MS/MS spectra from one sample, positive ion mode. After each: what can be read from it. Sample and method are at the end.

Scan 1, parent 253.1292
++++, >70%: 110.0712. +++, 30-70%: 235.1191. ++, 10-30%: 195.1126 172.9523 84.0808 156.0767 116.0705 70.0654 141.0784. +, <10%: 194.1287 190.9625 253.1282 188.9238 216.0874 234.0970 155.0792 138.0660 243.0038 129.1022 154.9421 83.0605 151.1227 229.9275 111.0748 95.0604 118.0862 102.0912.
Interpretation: [M+H]+ of C11H16N4O3; a weak lead is Histidylproline, NC(Cc1c[nH]cn1)C(=O)N1CCCC1C(=O)O or something close to it. Class: Carboxylic acids and derivatives. tR 0.3 min.
Candidates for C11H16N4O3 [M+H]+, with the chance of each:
- Histidylproline, NC(Cc1c[nH]cn1)C(=O)N1CCCC1C(=O)O: 43%
- Pro-His, O=C(O)C(Cc1cnc[nH]1)NC(=O)C1CCCN1: 5%
- not listed: 52%

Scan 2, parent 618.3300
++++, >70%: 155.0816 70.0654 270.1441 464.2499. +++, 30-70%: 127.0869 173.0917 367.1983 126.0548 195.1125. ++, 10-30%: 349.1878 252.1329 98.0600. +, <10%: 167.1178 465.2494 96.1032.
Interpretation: Low-mass fragments fit 173.0917 C7H13N2O3+, 155.0816 C7H11N2O2+, 127.0869 C6H11N2O+, 126.0548 C6H8NO2+, 70.0654 C4H8N+. tR 0.8 min.

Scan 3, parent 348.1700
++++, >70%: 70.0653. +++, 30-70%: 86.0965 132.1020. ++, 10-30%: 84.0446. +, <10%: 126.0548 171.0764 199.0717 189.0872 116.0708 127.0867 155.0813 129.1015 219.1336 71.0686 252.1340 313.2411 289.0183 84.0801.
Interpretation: Tentative formulas, best first: C21H22N3O2+ (62% of fragment height). The first would be C21H21N3O2 as [M+H]+. Low-mass fragments fit 132.1020 C6H14NO2+, 126.0548 C6H8NO2+, 86.0965 C5H12N+, 84.0446 C4H6NO+, 70.0653 C4H8N+. tR 0.9 min.

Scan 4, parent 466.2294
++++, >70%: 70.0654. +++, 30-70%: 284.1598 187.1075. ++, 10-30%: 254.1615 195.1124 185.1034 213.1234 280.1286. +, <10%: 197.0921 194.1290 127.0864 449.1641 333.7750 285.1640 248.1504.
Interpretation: Low-mass fragments fit 70.0654 C4H8N+. tR 1.1 min.

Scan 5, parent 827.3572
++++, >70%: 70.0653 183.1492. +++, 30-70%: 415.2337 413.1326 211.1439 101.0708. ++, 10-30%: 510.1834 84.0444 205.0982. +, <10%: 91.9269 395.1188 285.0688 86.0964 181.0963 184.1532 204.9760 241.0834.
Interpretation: Likely formula C38H50N8O13 ([M+H]+, ion C38H51N8O13+). tR 3.4 min.

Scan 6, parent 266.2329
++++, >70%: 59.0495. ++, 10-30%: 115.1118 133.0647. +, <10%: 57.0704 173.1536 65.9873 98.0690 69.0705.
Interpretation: [M+NH4]+ of C13H28O4; a weak lead is Tri(propylene glycol) butyl ether, CCCCOCC(C)OCC(C)OCC(C)O or something close to it. tR 4.6 min.
Candidates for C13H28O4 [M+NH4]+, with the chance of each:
- Tri(propylene glycol) butyl ether, CCCCOCC(C)OCC(C)OCC(C)O: 36%
- 3-[3-(3-butoxypropoxy)propoxy]propan-1-ol, CCCCOCCCOCCCOCCCO: 14%
- not listed: 50%

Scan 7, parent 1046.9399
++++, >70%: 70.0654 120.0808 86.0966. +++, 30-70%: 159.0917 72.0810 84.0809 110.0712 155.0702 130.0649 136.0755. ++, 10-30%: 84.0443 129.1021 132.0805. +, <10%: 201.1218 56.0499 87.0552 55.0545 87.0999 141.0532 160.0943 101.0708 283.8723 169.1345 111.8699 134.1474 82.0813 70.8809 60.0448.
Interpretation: Low-mass fragments fit 159.0917 C10H11N2+, 120.0808 C8H10N+, 86.0966 C5H12N+, 72.0810 C4H10N+, 70.0654 C4H8N+. tR 4.8 min.

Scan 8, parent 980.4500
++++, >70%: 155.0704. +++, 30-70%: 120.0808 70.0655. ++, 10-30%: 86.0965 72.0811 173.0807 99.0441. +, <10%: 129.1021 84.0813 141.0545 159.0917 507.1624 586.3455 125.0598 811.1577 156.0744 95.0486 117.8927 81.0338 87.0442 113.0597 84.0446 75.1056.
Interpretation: Low-mass fragments fit 155.0704 C8H11O3+, 120.0808 C8H10N+, 86.0965 C5H12N+, 72.0811 C4H10N+, 70.0655 C4H8N+. tR 5.5 min.

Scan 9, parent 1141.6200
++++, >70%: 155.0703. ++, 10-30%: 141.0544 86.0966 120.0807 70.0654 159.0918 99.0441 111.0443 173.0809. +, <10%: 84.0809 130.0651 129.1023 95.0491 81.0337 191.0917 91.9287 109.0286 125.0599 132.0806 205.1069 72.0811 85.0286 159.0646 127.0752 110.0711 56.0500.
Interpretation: Low-mass fragments fit 155.0703 C8H11O3+, 141.0544 C7H9O3+, 120.0807 C8H10N+, 86.0966 C5H12N+, 70.0654 C4H8N+. tR 5.5 min.

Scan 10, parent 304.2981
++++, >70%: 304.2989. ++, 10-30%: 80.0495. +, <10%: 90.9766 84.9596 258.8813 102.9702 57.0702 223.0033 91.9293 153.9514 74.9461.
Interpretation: Low-mass fragments fit 80.0495 C5H6N+, 57.0702 C4H9+. tR 6.8 min.

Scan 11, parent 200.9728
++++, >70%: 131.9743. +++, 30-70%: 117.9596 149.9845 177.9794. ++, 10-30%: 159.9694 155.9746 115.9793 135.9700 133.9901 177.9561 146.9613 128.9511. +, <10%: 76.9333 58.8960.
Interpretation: Reads as inorganic or metal-containing ion. tR 8.4 min.

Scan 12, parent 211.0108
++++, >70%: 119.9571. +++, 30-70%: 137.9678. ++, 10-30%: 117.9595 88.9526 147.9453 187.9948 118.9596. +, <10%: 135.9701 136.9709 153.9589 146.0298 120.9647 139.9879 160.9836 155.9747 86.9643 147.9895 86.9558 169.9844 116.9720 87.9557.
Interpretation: Reads as inorganic or metal-containing ion. tR 11.9 min.

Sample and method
Species: Homo sapiens
Mass spectrometer: Q Exactive
Time: 10:00 h
Extract: 80% methanol
Material: saliva
Project: SEED - Saliva Dataset
